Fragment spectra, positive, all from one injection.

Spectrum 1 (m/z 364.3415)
53.003:60[C3HO+] 53.929:24 55.055:58[C4H7+] 57.071:998[C4H9+] 62.091:31 69.071:36 71.086:666[C5H11+] 73.066:46[C4H9O+] 85.102:244[C6H13+] 89.060:999 107.070:46[C4H11O3+] 120.037:30
Assignment: [M+NH4]+ of C20H42O4; a weak lead is 2-[2-(2-tetradecoxyethoxy)ethoxy]ethanol, CCCCCCCCCCCCCCOCCOCCOCCO or something close to it. Eluted at 854 s. CE 55.
Structure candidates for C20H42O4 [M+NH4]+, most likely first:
  2-[2-(2-tetradecoxyethoxy)ethoxy]ethanol, CCCCCCCCCCCCCCOCCOCCOCCO, p=0.68
  not listed, p=0.32

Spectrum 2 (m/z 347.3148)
53.003:104[C3HO+] 55.055:56[C4H7+] 57.071:999[C4H9+] 69.070:33 71.086:540[C5H11+] 73.065:32 73.070:23 85.102:237[C6H13+] 89.060:735 107.070:29 293.068:26
Assignment: [M+H]+ of C20H42O4; a weak lead is 2-[2-(2-tetradecoxyethoxy)ethoxy]ethanol, CCCCCCCCCCCCCCOCCOCCOCCO or something close to it. Eluted at 856 s. CE 55.
Structure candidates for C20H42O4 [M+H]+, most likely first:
  2-[2-(2-tetradecoxyethoxy)ethoxy]ethanol, CCCCCCCCCCCCCCOCCOCCOCCO, p=0.68
  not listed, p=0.32

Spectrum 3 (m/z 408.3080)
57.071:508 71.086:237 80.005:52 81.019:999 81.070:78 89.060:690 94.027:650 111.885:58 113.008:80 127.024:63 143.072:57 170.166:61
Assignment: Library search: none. Ranked ion formulas (unconfirmed): C22H43NNaO4+ (score 0.10, explains 56%). Small ions: 89.060 C4H9O2+, 81.070 C6H9+. Possible markers: 89.060 (polyethylene glycol unit). Eluted at 861 s. CE 55.

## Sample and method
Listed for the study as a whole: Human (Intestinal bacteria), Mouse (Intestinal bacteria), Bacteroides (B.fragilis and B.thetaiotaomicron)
Instrument: Thermo Q-Exactive HF
Time: 24 h
Treatment: 13C-labelled inulin tracer
Material: microbial cells
Method: Fmoc-derivatization-LC-HRMS
Run details: sample source: Human feces
Study: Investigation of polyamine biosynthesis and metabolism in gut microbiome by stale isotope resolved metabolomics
